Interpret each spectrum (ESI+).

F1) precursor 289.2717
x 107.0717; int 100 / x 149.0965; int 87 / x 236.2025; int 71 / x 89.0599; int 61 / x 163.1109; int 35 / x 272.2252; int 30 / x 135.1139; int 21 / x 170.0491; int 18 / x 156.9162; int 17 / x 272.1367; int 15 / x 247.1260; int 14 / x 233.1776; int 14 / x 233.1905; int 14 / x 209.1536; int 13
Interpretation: Small ions: 89.0599 C4H9O2+. Possible markers: 89.0599 (polyethylene glycol unit). RT = 142 s

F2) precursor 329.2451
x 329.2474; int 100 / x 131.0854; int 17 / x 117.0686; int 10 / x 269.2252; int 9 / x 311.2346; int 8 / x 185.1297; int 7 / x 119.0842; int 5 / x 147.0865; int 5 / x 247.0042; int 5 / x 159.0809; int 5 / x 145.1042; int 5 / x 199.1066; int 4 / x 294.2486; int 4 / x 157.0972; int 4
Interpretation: Best ion formula, uncertain: C22H33O2+. The call may need more than this one scan. RT = 55 s

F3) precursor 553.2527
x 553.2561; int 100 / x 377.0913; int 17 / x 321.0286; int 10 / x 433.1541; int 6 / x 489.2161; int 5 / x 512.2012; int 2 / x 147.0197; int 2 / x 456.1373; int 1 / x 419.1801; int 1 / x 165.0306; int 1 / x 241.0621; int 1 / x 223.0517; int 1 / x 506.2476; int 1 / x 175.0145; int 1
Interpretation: Best ion formula, uncertain: C33H38NaO6+. This ion alone may not settle the call. RT = 127 s

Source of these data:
Organism: Mus musculus
Sample: time: 10 months; treatment: maternal Mediterranean diet plus BPA; material: plasma
Title: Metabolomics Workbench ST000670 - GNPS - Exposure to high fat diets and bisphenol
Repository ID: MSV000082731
